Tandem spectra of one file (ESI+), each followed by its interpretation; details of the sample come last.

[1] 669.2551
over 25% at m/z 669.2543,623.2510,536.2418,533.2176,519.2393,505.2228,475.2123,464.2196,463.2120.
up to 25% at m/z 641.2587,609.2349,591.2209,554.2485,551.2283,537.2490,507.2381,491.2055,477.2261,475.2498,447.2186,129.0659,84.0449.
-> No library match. Tentative formulas, best first: C35H32F3N8O3+ 0.63; C36H37N4O9+ 0.36. The first would be C35H31F3N8O3 as [M+H]+. Assuming C35H32F3N8O3+: main product ions: 641.2587 C34H32F3N8O2+, 623.2510 C34H30F3N8O+, 609.2349 C33H28F3N8O+, 536.2418 C30H30N7O3+, 463.2120 C27H26F3N4+, 129.0659 C5H9N2O2+, 84.0449 C4H6NO+. Neutral losses: CH2O2 to 623.2510, C2H4O2 to 609.2349. Observed at 17.1 min.

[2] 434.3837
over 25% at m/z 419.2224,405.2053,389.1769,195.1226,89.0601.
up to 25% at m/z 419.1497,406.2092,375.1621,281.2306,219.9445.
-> Best ion formula, uncertain: C24H52NO5+. Observed at 17.1 min.

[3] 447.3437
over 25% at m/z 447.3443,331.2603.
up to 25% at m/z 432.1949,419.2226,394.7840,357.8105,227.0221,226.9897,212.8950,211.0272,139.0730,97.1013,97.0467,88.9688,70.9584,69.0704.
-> Likely formula C26H48O4 ([M+Na]+, ion C26H48NaO4+). Observed at 18.2 min.

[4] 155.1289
over 25% at m/z 155.1291 [C7H15N4+ (precursor)],114.1028 [C5H12N3+],113.9640.
up to 25% at m/z 138.1026 [C7H12N3+],138.0661,131.9743,114.0168,113.1076,113.0950,113.0824,112.0872 [C5H10N3+],111.0920 [C6H11N2+],110.0716 [C5H8N3+],98.0716 [C4H8N3+],97.0764 [C5H9N2+],91.0010,90.9481,85.0765,84.0562 [C3H6N3+],72.9377,72.0814 [C4H10N+],70.0657 [C4H8N+].
-> Composition C7H15N4+; not identified further. Observed at 17.7 min.

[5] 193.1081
over 25% at m/z 193.1085 [C9H13N4O+ (precursor)],176.1179,175.1481,152.1010,151.0981 [C7H11N4+],150.1026 [C8H12N3+],111.0920 [C6H11N2+],110.0715 [C5H8N3+],109.0762 [C6H9N2+],95.0858 [C7H11+].
up to 25% at m/z 152.1178,152.0818 [C7H10N3O+],134.0709 [C7H8N3+],133.1012,124.0870 [C6H10N3+],122.0714 [C6H8N3+],119.0856,97.0763 [C5H9N2+],93.0702 [C7H9+],83.0609 [C4H7N2+],71.0609 [C3H7N2+],70.0657 [C4H8N+].
-> Best ion formula, uncertain: C9H13N4O+. Observed at 17.9 min.

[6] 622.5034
over 25% at m/z 342.2638 [C19H36NO4+],106.0502 [C3H8NO3+],60.0450 [C2H6NO+].
up to 25% at m/z 605.6542,604.4911,595.8395,563.2310,366.2625,360.2731,338.7443,324.2526,296.2567,254.1065,224.8040,129.0405,123.1166 [C9H15+],95.0860 [C7H11+],88.0397 [C3H6NO2+],83.0861 [C6H11+],81.0703 [C6H9+],71.0860 [C5H11+],59.0611.
-> Likely formula C37H67NO6 ([M+H]+, ion C37H68NO6+). Observed at 17.3 min.

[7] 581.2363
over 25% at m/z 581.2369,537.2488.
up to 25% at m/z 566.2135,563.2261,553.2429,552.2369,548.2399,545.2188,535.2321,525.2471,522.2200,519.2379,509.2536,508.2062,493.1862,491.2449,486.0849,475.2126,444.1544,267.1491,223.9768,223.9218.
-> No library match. Formula: undetermined. Neutral losses: CO to 553.2429, CO2 to 537.2488, CH2O2 to 535.2321. Observed at 18.3 min.

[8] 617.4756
over 25% at m/z 617.4742 [C36H66NaO6+ (precursor)],321.2399 [C18H34NaO3+],319.2242 [C18H32NaO3+].
up to 25% at m/z 607.1799,541.7753,541.6146,165.9508,121.1148,113.1275,83.0472,53.9650.
-> Best ion formula, uncertain: C36H66NaO6+. Observed at 18.0 min.

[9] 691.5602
over 25% at m/z 409.3056 [C23H41N2O4+],147.0763 [C5H11N2O3+],130.0499 [C5H8NO3+],129.0660 [C5H9N2O2+].
up to 25% at m/z 633.4848 [C37H65N2O6+],551.8436,391.2939,302.1632,263.2368 [C18H31O+],245.2270 [C18H29+],171.8593,135.1166 [C10H15+],102.0554 [C4H8NO2+],101.0713 [C4H9N2O+],95.0861 [C7H11+],84.0449 [C4H6NO+],83.0610 [C4H7N2+],81.0704,65.0070.
-> Likely formula C41H74N2O6 ([M+H]+, ion C41H75N2O6+). Observed at 17.8 min.
Chance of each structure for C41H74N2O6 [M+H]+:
  CCCCCCCCC=CCCCCCCCC(=O)OC(CC=CCCCCCCCC(=O)NC(CCC(N)=O)C(=O)O)CCCCCC (in silico), p=0.11
  CCCCCCCCC=CCCCCCCCC(=O)OC(C=CCCCCCCCC)CCCCCCC(=O)NC(CCC(N)=O)C(=O)O (in silico), p=0.10
  none of these, p=0.79

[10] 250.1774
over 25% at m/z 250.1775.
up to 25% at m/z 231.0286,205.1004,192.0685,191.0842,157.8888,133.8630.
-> Best ion formula, uncertain: C13H25NNaO2+. Another ion of the same compound would help confirm this. Observed at 17.8 min.

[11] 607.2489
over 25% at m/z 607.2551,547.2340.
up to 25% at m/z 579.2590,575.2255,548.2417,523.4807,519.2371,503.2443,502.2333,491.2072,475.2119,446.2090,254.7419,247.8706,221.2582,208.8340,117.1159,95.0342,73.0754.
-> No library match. Tentative formulas, best first: C32H40NaO10+ 0.22. Observed at 17.2 min.

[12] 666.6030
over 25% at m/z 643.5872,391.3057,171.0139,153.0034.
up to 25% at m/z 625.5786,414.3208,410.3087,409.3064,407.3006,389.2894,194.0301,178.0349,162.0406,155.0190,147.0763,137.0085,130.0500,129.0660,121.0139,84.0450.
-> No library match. Formula: undetermined. Small ions: 147.0763 C5H11N2O3+, 130.0500 C5H8NO3+, 129.0660 C5H9N2O2+. Observed at 18.1 min.

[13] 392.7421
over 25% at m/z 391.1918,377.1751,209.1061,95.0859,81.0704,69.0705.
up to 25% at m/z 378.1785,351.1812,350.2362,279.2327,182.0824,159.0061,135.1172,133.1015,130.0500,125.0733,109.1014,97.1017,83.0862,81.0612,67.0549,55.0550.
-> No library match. Formula: undetermined. Small ions: 135.1172 C10H15+, 133.1015 C10H13+, 130.0500 C5H8NO3+, 109.1014 C8H13+, 97.1017 C7H13+, 95.0859 C7H11+, 83.0862 C6H11+, 81.0704 C6H9+, 69.0705 C5H9+, 67.0549 C5H7+. Observed at 17.1 min.

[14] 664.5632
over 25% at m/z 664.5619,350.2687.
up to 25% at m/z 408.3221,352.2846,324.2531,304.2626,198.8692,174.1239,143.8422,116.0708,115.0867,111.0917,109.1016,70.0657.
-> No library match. Formula: undetermined. Small ions: 174.1239 C7H16N3O2+, 116.0708 C5H10NO2+, 115.0867 C5H11N2O+, 111.0917 C6H11N2+, 109.1016 C8H13+, 70.0657 C4H8N+. Often a marker: 70.0657 (proline immonium); isomers are possible. Observed at 16.9 min.

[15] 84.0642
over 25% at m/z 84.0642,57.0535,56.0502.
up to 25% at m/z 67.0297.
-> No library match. Formula: undetermined. Neutral losses: HCN to 57.0535. Observed at 17.2 min.

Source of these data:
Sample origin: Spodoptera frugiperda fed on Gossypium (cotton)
MS platform: Q Exactive
Preparation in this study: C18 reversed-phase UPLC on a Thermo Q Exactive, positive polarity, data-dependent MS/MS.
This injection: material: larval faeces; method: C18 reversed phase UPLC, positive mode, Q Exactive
Title: Massive Cotton pos gutcontent faeces
Repository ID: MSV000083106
